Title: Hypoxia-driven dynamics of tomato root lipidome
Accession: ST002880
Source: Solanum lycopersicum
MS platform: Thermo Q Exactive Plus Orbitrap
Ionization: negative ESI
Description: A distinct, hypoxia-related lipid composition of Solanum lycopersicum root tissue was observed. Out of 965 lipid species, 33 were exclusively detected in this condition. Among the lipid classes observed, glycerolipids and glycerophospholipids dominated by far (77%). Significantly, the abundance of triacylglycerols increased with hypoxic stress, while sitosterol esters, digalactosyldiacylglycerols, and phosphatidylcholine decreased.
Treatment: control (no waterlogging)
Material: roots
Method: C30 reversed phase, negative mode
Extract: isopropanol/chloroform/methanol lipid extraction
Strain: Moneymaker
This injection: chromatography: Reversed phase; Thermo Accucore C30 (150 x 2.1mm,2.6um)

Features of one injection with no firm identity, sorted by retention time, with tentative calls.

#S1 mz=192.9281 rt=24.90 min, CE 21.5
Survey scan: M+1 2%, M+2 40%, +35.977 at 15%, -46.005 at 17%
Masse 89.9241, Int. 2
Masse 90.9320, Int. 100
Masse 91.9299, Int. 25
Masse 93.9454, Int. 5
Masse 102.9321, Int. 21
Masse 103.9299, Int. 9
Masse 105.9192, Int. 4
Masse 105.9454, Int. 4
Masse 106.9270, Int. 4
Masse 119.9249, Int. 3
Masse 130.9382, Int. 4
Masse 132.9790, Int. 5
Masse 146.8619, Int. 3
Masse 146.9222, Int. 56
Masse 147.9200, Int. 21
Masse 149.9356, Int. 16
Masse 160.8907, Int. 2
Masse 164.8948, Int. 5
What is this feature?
Likely inorganic or metal-containing ion. Confidence 0.80.

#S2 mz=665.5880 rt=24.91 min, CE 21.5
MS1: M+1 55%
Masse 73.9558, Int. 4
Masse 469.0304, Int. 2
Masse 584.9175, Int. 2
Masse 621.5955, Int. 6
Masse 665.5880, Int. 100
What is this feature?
Likely inorganic or metal-containing ion. Confidence 0.65.

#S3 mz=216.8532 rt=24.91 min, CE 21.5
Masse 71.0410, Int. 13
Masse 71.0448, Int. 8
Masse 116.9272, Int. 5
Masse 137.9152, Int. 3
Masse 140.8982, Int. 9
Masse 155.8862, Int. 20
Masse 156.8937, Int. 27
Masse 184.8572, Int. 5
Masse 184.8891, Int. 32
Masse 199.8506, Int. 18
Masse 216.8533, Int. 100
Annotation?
Likely inorganic or metal-containing ion. Confidence 0.80. The spectrum may be mixed.

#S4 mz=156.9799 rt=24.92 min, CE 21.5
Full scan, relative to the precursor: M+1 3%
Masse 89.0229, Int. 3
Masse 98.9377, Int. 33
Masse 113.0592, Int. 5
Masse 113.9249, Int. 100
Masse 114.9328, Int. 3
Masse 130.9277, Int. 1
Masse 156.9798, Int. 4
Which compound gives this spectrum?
Likely inorganic or metal-containing ion. Confidence 0.80.

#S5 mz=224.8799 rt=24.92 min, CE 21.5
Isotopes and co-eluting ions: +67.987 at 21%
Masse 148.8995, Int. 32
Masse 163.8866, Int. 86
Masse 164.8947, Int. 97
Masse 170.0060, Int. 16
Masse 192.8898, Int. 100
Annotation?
Likely inorganic or metal-containing ion. Confidence 0.80.

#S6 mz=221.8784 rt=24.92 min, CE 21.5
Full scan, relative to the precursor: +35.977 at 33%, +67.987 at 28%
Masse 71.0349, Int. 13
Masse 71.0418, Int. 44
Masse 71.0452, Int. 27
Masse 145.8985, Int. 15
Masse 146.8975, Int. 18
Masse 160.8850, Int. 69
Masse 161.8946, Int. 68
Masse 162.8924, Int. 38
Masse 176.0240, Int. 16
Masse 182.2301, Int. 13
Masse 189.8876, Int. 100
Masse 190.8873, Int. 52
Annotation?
Likely inorganic or metal-containing ion. Confidence 0.80.

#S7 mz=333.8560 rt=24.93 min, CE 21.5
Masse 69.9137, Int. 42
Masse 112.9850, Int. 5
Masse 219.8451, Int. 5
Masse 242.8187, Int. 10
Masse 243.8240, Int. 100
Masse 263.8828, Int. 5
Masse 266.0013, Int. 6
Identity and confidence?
Likely inorganic or metal-containing ion. Confidence 0.80.

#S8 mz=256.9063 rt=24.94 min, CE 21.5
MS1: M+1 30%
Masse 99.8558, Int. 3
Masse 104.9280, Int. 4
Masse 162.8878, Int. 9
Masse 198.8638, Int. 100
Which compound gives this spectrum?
Likely inorganic or metal-containing ion. Confidence 0.65.

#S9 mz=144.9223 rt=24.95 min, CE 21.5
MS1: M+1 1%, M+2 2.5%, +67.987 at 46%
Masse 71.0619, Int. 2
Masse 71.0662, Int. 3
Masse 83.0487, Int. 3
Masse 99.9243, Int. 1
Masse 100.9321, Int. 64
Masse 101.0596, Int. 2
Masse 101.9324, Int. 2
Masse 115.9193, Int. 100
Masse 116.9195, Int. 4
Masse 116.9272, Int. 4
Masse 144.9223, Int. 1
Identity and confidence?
Likely inorganic or metal-containing ion. Confidence 0.80.

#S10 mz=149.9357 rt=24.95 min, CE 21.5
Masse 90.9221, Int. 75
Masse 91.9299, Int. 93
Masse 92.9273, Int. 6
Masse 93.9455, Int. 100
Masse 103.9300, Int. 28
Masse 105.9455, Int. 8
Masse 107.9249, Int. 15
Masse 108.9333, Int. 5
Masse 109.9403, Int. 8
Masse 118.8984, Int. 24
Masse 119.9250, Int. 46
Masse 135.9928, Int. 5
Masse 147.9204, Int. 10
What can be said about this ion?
Likely inorganic or metal-containing ion. Confidence 0.80.

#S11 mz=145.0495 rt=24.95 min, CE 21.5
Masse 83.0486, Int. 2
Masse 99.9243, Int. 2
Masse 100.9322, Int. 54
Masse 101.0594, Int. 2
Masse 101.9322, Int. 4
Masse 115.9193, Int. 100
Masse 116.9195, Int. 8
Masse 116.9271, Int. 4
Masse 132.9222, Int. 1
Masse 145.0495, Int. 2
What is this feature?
Likely inorganic or metal-containing ion. Confidence 0.80. The spectrum may be mixed.

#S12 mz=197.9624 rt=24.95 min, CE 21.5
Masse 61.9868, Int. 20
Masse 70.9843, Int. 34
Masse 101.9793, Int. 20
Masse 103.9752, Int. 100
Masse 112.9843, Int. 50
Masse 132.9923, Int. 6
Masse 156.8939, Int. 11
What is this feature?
Likely inorganic or metal-containing ion. Confidence 0.80.

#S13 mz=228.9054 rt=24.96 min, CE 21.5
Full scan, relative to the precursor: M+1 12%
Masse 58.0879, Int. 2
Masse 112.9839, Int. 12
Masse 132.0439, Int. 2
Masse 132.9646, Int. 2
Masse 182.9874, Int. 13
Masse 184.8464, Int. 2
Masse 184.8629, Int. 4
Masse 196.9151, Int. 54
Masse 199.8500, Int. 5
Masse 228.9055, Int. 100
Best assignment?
Likely inorganic or metal-containing ion. Confidence 0.80.

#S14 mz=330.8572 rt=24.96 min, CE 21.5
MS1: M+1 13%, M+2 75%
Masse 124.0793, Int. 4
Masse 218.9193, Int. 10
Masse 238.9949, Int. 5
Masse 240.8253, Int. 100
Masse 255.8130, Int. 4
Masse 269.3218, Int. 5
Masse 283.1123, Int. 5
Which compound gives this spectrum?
Likely inorganic or metal-containing ion. Confidence 0.65.

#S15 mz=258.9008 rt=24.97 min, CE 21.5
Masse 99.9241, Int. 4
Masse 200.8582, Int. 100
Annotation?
Likely inorganic or metal-containing ion. This scan alone may not settle the call. Confidence 0.78.
